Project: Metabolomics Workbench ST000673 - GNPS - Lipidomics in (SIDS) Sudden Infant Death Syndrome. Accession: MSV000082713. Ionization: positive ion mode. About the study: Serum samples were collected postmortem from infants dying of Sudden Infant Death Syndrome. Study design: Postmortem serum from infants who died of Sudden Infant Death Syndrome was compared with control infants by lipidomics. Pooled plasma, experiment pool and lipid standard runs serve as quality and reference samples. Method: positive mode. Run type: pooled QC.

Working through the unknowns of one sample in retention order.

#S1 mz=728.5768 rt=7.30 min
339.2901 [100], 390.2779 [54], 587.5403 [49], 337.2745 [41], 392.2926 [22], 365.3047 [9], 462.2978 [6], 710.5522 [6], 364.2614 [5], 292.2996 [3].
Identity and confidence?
Formula candidates: C40H78N3O8+ (84% of fragment height). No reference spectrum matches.

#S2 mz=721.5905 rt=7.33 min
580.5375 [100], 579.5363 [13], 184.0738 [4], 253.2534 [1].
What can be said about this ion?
Tentative composition C40H83NO7P+. Likely class: Glycerophospholipids. The selected precursor is its M+1 isotope peak. (p = 0.84)

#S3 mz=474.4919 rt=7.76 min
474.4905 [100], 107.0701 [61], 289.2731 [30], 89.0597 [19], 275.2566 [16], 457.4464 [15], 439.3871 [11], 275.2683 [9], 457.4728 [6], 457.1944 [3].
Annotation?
Fragments with one fitting formula: 107.0701 C4H11O3+, 89.0597 C4H9O2+. Often a marker: 89.0597 (polyethylene glycol unit); isomers are possible. Formula: undetermined. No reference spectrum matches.

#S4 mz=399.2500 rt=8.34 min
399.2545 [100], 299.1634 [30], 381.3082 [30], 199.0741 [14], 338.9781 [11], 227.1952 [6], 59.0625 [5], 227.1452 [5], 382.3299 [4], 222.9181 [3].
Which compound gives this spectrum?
Formula: undetermined. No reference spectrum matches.

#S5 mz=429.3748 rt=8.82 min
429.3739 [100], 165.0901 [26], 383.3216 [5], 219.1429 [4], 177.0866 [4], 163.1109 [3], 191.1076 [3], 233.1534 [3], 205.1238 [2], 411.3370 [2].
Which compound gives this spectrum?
Ion formula C29H49O2+; adduct and structure open. A better scan would help confirm this.

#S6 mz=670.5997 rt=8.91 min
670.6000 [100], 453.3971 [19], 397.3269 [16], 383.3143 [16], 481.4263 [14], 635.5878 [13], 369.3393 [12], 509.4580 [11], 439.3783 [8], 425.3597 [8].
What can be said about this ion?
Tentative composition C40H80NO6+. Likely class: Glycerolipids. (p = 0.86).
Assigned peaks: 670.6000 C40H80NO6+ (precursor) | 509.4580 C32H61O4+ | 481.4263 C30H57O4+ | 453.3971 C28H53O4+ | 439.3783 C27H51O4+ | 383.3143 C23H43O4+ | 369.3393 C23H45O3+

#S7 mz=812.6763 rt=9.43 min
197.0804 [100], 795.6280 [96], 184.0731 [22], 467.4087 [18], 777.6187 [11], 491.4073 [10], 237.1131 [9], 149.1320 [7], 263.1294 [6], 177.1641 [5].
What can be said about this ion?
Ion C51H90NO6+, likely [M+NH4]+ of C51H86O6; structure open. Likely class: Glycerolipids. A better scan would help confirm this. (p = 0.83).
Assigned peaks: 467.4087 C29H55O4+ | 263.1294 C15H19O4+ | 237.1131 C13H17O4+ | 197.0804 C10H13O4+ | 184.0731 C9H12O4+• | 177.1641 C13H21+ | 149.1320 C11H17+

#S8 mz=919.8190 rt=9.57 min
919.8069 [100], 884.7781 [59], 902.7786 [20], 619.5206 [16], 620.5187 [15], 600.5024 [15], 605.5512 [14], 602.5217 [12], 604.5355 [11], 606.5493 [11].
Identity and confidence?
Tentative composition C57H108NO7+. The selected precursor is its M+1 isotope peak.

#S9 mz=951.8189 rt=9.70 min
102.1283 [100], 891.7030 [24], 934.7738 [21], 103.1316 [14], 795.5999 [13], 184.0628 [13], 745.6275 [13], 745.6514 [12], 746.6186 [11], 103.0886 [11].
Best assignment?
Fragments with one fitting formula: 102.1283 C6H16N+. Formula: undetermined. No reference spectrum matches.

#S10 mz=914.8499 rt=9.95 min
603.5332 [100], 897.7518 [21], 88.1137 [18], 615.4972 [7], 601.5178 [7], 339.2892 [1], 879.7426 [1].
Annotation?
Ion C59H112NO5+, likely [M+NH4]+ of C59H108O5; structure open. Likely class: Glycerolipids. (p = 0.89).
Assigned peaks: 603.5332 C39H71O4+ | 601.5178 C39H69O4+

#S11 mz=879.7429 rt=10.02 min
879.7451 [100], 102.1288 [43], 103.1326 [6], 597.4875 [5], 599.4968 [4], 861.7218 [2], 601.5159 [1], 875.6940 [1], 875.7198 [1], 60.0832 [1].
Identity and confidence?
Tentative composition C55H100NaO6+.

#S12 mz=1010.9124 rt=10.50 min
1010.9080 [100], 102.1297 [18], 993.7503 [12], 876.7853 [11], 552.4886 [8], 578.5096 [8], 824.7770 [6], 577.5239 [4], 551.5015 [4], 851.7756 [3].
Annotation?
Tentative composition C65H120NO6+.

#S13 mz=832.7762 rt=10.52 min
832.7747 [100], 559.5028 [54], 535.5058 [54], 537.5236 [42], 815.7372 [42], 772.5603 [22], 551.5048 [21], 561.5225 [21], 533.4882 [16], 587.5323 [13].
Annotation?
Tentative composition C53H102NO5+.

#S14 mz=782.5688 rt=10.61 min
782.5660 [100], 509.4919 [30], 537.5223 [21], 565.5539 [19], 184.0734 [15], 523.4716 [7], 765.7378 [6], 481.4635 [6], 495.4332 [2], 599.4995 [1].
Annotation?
Probably PC 36:4, C44H80NO8P, as [M+H]+. (p = 0.73).
Assigned peaks: 782.5660 C44H81NO8P+ (precursor) | 565.5539 C37H73O3+ | 537.5223 C35H69O3+ | 523.4716 C33H63O4+ | 509.4919 C33H65O3+ | 481.4635 C31H61O3+ | 184.0734 C5H15NO4P+

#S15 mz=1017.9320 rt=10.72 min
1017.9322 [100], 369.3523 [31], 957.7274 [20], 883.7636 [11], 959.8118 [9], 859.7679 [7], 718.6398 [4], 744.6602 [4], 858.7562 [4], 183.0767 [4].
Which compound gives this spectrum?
Formula: undetermined. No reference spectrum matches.

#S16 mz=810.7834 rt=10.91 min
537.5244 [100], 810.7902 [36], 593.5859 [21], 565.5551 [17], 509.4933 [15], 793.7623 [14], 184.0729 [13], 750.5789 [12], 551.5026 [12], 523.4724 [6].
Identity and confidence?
Tentative composition C51H102NO5+.

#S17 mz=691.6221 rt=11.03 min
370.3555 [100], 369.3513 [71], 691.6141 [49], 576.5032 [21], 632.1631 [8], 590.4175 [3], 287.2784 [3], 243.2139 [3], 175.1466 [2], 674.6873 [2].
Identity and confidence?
Tentative composition C47H80NO2+. The selected precursor is its M+1 isotope peak.

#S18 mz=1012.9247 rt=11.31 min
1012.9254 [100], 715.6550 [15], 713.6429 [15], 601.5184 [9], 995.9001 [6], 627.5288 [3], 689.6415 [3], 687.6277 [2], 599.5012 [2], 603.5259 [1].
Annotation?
Ion formula C65H122NO6+; adduct and structure open. Likely class: Glycerolipids. (p = 1.00).
Assigned peaks: 1012.9254 C65H122NO6+ (precursor) | 995.9001 C65H119O6+ | 713.6429 C47H85O4+ | 687.6277 C45H83O4+ | 601.5184 C39H69O4+

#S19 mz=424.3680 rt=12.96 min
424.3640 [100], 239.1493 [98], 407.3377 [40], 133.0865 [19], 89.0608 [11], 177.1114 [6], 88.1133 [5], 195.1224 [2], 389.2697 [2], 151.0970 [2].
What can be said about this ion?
Fragments with one fitting formula: 133.0865 C6H13O3+, 89.0608 C4H9O2+. Often a marker: 133.0865 (polyethylene glycol unit); isomers are possible. Formula: undetermined. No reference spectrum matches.

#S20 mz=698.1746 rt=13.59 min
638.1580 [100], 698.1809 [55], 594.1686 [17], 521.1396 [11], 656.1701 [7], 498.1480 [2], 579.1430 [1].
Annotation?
Losses from the precursor: C2H4O2 to 638.1580. Formula candidates: C26H36NO21+ (100% of fragment height); C24H37NNaO21+ (100% of fragment height). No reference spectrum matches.

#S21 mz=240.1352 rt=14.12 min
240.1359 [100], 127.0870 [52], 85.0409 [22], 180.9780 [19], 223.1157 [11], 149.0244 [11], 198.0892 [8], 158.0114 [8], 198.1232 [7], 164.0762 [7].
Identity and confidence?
Losses from the precursor: C3H6 to 198.0892. Fragments with one fitting formula: 127.0870 C6H11N2O+. Formula: undetermined. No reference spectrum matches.

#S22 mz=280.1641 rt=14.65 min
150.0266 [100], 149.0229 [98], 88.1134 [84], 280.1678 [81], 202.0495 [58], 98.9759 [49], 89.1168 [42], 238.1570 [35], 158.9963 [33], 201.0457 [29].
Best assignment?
Formula: undetermined. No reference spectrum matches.

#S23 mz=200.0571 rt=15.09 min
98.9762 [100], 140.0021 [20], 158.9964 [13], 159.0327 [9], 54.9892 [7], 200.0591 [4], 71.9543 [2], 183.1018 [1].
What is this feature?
Likely calcium adduct ion: CaC5H15NO3Na+. (p = 0.61)

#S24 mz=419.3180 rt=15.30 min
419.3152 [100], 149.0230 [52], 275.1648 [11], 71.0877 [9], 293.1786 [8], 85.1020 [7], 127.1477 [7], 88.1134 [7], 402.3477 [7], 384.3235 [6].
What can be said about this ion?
Fragments with one fitting formula: 127.1477 C9H19+, 85.1020 C6H13+. Formula: undetermined. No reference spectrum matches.

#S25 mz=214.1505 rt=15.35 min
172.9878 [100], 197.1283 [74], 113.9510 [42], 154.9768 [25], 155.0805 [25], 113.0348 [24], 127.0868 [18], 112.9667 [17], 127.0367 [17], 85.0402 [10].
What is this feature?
Formula: undetermined. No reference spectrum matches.

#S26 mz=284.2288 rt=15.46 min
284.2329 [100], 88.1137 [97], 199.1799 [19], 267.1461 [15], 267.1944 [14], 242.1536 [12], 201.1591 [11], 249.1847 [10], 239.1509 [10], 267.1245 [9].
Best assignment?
Formula: undetermined. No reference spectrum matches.

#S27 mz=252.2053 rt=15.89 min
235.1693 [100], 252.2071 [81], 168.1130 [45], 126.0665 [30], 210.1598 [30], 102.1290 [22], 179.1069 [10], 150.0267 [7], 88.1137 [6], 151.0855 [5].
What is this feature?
Losses from the precursor: C3H6 to 210.1598. Fragments with one fitting formula: 168.1130 C8H14N3O+. Formula: undetermined. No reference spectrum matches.

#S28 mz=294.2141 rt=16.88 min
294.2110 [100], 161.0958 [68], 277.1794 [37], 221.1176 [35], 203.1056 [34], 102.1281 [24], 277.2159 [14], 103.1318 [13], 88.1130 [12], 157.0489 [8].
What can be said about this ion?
Fragments with one fitting formula: 102.1281 C6H16N+, 88.1130 C5H14N+. Formula: undetermined. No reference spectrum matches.

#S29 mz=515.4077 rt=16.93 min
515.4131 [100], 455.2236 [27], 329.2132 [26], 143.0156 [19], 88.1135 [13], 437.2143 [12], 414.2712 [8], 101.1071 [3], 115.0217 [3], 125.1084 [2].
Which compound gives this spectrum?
Fragments with one fitting formula: 125.1084 C7H13N2+, 101.1071 C5H13N2+. Formula: undetermined. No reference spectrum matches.

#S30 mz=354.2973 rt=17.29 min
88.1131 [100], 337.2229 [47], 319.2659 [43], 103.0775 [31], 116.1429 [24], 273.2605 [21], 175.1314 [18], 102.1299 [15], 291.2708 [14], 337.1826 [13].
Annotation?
Fragments with one fitting formula: 116.1429 C7H18N+, 88.1131 C5H14N+. Formula: undetermined. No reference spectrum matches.

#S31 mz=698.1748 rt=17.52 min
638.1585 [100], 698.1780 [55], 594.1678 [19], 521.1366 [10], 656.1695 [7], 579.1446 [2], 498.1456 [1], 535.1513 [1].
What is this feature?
Formula candidates: C26H36NO21+ (100% of fragment height); C24H37NNaO21+ (100% of fragment height). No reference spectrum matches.

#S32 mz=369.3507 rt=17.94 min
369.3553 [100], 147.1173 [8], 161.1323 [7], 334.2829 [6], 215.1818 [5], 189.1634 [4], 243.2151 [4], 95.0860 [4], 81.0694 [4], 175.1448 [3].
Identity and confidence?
Fragments with one fitting formula: 161.1323 C12H17+, 147.1173 C11H15+, 95.0860 C7H11+, 81.0694 C6H9+. Formula: undetermined. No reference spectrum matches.
